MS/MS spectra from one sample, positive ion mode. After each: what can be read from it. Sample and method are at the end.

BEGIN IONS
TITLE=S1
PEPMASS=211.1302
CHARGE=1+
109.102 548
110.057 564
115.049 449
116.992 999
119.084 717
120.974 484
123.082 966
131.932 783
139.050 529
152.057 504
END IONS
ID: Mass differences fit C3H9N to 152.057. Elutes at 901 s.

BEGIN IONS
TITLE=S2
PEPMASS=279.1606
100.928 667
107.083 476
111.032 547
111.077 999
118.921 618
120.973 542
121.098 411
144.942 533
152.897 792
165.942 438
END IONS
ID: Unknown. Elutes at 904 s.

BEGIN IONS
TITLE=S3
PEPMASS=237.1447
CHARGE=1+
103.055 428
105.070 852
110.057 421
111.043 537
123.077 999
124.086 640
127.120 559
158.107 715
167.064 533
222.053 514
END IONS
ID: No confident match or formula. Elutes at 906 s.

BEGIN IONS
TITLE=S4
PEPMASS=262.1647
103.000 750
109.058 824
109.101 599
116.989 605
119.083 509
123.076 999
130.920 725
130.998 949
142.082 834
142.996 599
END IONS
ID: Fragments with one fitting formula: 109.101 C8H13+. Elutes at 908 s.

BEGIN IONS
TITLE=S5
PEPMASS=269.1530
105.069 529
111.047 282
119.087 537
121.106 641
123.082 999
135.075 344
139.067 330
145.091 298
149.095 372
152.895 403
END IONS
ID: Fragments with one fitting formula: 119.087 C9H11+. Elutes at 911 s.

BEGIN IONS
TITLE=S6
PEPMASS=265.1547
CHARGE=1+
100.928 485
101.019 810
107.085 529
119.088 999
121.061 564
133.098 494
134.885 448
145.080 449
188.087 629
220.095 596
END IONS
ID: No confident match or formula. Elutes at 912 s.

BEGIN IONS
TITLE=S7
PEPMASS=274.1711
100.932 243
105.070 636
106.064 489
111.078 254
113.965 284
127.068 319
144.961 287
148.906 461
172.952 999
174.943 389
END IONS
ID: Not annotated. Elutes at 913 s.

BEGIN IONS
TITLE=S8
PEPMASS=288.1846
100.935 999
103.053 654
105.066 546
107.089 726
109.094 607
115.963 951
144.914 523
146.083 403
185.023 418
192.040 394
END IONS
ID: Unassigned. Elutes at 917 s.

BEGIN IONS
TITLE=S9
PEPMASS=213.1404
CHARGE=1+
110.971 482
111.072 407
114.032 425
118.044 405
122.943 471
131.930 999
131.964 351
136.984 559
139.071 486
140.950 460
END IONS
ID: Not annotated. Elutes at 921 s.

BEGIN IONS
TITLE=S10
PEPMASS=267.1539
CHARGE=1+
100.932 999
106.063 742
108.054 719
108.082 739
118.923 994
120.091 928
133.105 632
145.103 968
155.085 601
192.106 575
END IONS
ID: No confident match or formula. Elutes at 922 s.

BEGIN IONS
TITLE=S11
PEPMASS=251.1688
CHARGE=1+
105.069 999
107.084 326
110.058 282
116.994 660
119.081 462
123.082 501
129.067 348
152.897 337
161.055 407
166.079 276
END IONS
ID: Fragments with one fitting formula: 119.081 C4H11N2O2+. Elutes at 924 s.

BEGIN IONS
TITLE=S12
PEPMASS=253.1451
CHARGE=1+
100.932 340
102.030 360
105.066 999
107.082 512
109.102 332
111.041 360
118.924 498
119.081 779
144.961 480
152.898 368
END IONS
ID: Best ion formula, uncertain: C14H21O4+. The call may need more than this one scan. Some main peaks are unassigned, so the spectrum may be mixed. Elutes at 928 s.

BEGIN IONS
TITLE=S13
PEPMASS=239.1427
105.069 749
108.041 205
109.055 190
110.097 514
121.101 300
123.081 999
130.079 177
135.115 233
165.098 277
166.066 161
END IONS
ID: Unassigned. Elutes at 930 s.

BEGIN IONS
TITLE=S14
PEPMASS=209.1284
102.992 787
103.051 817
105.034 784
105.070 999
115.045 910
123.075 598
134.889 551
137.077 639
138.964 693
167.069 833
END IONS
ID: Best ion formula, uncertain: C11H17N2O2+. Some main peaks are unassigned, so the spectrum may be mixed. Elutes at 931 s.

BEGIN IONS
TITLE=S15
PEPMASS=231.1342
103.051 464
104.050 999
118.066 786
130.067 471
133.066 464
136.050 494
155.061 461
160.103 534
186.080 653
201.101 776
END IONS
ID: Unassigned. Elutes at 932 s.

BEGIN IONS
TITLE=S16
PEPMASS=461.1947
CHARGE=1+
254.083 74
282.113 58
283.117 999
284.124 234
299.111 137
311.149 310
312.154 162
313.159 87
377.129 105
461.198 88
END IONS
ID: Not annotated. Elutes at 933 s.

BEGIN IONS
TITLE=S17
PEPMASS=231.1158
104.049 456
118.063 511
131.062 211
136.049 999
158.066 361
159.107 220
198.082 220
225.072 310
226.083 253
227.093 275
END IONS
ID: No confident match or formula. Elutes at 937 s.

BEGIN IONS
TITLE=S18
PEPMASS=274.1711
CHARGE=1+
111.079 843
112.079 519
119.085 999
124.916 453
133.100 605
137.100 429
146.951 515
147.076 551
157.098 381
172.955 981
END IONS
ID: Not annotated. Elutes at 950 s.

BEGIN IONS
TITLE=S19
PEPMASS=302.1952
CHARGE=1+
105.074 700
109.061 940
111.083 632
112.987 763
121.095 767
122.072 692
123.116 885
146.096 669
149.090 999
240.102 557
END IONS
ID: Unassigned. Elutes at 951 s.

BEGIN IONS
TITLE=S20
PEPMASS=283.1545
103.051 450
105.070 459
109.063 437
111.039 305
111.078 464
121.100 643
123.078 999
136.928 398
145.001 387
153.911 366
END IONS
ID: Best ion formula, uncertain: C15H23O5+. Some main peaks are unassigned, so the spectrum may be mixed. Elutes at 952 s.

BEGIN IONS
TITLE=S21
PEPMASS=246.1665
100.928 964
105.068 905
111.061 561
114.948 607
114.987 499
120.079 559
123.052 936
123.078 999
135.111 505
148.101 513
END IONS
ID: No confident match or formula. Elutes at 953 s.

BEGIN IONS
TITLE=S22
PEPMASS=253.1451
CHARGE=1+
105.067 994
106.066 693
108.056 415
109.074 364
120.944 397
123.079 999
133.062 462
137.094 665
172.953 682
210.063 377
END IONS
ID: Fragments with one fitting formula: 106.066 C7H8N+. Elutes at 957 s.

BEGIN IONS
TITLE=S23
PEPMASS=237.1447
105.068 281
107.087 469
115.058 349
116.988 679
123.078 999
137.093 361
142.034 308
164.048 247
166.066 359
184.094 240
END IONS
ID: Unassigned. Elutes at 958 s.

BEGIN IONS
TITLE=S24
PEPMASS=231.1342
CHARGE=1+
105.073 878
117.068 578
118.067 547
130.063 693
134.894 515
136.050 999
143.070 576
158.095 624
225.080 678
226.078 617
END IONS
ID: No annotation. Elutes at 959 s.

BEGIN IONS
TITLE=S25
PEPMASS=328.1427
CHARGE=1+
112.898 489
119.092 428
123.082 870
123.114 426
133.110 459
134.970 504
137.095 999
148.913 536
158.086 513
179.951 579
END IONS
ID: No annotation. Elutes at 966 s.

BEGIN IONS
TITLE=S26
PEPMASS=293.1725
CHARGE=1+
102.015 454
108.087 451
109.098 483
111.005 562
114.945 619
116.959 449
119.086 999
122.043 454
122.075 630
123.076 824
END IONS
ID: Unassigned. Elutes at 971 s.

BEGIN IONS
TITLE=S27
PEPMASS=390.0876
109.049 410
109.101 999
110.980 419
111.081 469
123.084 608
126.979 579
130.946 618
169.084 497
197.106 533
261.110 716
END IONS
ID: Fragments with one fitting formula: 111.081 C7H11O+, 109.101 C8H13+, 109.049 C3H9O4+. Elutes at 973 s.

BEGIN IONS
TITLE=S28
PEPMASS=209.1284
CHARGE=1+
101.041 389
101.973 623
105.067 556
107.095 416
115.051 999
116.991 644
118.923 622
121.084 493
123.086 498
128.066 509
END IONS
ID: Best ion formula, uncertain: C11H17N2O2+. Some main peaks are unassigned, so the spectrum may be mixed. Elutes at 974 s.

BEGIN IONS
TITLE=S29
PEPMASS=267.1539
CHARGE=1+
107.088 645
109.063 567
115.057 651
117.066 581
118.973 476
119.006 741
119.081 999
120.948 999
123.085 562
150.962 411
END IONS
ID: Fragments with one fitting formula: 119.081 C4H11N2O2+. Elutes at 980 s.

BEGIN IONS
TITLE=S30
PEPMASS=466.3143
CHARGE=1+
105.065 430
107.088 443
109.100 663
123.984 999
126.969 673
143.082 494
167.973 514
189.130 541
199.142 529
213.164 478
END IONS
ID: Best ion formula, uncertain: C26H44NO6+. A better scan would help confirm this. Some main peaks are unassigned, so the spectrum may be mixed. Elutes at 983 s.

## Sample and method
Listed for the study as a whole: rat, mouse
MS platform: 6530 QTOF/MS
Preparation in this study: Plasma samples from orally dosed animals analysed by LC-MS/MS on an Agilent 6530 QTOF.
Material: plasma
Time: 4 h
Title: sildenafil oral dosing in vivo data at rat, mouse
